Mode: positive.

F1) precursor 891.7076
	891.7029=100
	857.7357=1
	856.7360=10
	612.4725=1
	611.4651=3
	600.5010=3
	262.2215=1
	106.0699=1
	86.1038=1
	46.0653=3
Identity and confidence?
Fragments with one fitting formula: 46.0653 C2H8N+. Formula: undetermined. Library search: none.

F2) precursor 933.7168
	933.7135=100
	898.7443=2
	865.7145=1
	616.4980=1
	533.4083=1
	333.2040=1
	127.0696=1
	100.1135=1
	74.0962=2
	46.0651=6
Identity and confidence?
Fragments with one fitting formula: 74.0962 C4H12N+, 46.0651 C2H8N+. Formula: undetermined. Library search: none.

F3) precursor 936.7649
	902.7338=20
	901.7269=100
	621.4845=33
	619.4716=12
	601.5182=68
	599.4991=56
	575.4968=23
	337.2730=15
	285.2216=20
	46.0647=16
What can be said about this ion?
Precursor loses H2O + NH3 to 901.7269. Fragments with one fitting formula: 46.0647 C2H8N+. Formula: undetermined. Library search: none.

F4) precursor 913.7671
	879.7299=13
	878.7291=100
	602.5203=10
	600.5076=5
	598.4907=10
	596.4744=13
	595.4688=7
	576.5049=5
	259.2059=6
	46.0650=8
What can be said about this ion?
Precursor loses H2O + NH3 to 878.7291. Fragments with one fitting formula: 46.0650 C2H8N+. Formula: undetermined. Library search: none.

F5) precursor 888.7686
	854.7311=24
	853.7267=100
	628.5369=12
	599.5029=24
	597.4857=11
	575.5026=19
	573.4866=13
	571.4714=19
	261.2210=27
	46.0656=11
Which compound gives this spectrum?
Precursor loses H2O + NH3 to 853.7267. Fragments with one fitting formula: 46.0656 C2H8N+. Formula: undetermined. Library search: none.

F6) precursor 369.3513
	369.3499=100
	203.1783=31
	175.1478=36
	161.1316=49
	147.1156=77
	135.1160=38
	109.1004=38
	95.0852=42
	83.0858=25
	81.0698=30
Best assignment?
[M+H-2H2O]+ of C27H48O2; a weak lead is 5-beta-cholestan-3-beta,6-beta-diol, CC(C)CCCC(C)C1CCC2C3CC(O)C4CC(O)CCC4(C)C3CCC12C or something close to it. Estimated probability 0.67.
Annotated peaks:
- 81.0698 C6H9+
- 83.0858 C6H11+
- 95.0852 C7H11+
- 109.1004 C8H13+
- 135.1160 C10H15+
- 147.1156 C11H15+
- 161.1316 C12H17+
- 175.1478 C13H19+
- 203.1783 C15H23+
- 369.3499 C27H45+ (precursor)
Candidates, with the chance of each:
- Cholesterol, CC(C)CCCC(C)C1CCC2C3CC=C4CC(O)CCC4(C)C3CCC12C as [M+H-H2O]+ (30%)
- 5-beta-cholestan-3-beta,6-beta-diol, CC(C)CCCC(C)C1CCC2C3CC(O)C4CC(O)CCC4(C)C3CCC12C as [M+H-2H2O]+ (5%)
- not listed (65%)

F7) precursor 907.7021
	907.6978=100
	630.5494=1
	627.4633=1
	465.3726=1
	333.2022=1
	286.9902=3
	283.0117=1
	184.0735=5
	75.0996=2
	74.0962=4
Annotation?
Fragments with one fitting formula: 74.0962 C4H12N+. Formula: undetermined. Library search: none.

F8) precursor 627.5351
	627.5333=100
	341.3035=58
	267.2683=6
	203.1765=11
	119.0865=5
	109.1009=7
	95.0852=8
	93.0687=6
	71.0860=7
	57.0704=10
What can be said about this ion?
Best ion formula, uncertain: C41H71O4+.
Annotated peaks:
- 57.0704 C4H9+
- 71.0860 C5H11+
- 93.0687 C7H9+
- 95.0852 C7H11+
- 109.1009 C8H13+
- 267.2683 C18H35O+
- 341.3035 C21H41O3+
- 627.5333 C41H71O4+ (precursor)

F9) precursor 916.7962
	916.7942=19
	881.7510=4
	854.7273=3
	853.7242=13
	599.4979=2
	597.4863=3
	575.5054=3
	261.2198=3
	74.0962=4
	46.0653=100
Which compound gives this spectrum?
Best ion formula, uncertain: C57H106NO7+. The call may need more than this one scan. Estimated probability 0.73.
Annotated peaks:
- 853.7242 C55H97O6+ (loss of C2H9NO)
- 916.7942 C57H106NO7+ (precursor)

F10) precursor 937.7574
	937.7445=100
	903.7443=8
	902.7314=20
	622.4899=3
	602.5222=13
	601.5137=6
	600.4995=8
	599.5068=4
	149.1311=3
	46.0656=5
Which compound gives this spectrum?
Fragments with one fitting formula: 46.0656 C2H8N+. Formula: undetermined. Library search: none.

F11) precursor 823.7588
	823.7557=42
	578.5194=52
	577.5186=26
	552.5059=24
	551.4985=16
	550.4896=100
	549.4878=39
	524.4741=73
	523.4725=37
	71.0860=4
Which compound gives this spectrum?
The ion is C51H100NO6+. What was isolated is the M+1 isotope of that ion.

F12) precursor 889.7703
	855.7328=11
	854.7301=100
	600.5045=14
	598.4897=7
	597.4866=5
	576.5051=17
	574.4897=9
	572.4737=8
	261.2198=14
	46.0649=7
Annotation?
Precursor loses H2O + NH3 to 854.7301. Fragments with one fitting formula: 46.0649 C2H8N+. Formula: undetermined. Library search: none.

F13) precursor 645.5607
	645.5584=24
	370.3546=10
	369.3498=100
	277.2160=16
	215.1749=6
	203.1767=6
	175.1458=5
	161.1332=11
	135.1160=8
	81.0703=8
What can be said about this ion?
Tentatively the lipid CE 18:4 (C45H72O2, [M+H]+). Estimated probability 0.62.
Annotated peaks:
- 81.0703 C6H9+
- 135.1160 C10H15+
- 277.2160 C18H29O2+
- 369.3498 C27H45+
- 645.5584 C45H73O2+ (precursor)

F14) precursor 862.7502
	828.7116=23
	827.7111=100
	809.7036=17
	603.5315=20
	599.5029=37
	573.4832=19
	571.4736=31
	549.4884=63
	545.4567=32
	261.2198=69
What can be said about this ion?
Ion C53H100NO7+, likely [M+NH4]+ of C53H96O7; structure open. Class: Glycerolipids. Estimated probability 0.93.
Annotated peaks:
- 261.2198 C18H29O+
- 545.4567 C35H61O4+
- 549.4884 C35H65O4+
- 603.5315 C39H71O4+
- 809.7036 C53H93O5+ (loss of 2 H2O + NH3)
- 827.7111 C53H95O6+ (loss of H2O + NH3)

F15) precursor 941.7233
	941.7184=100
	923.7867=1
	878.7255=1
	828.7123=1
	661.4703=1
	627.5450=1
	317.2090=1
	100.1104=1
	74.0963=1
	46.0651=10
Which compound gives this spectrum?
Fragments with one fitting formula: 74.0963 C4H12N+, 46.0651 C2H8N+. Formula: undetermined. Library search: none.

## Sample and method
Sample origin: Homo sapiens
Mass spectrometer: 6545 Q-TOF LC/MS
Study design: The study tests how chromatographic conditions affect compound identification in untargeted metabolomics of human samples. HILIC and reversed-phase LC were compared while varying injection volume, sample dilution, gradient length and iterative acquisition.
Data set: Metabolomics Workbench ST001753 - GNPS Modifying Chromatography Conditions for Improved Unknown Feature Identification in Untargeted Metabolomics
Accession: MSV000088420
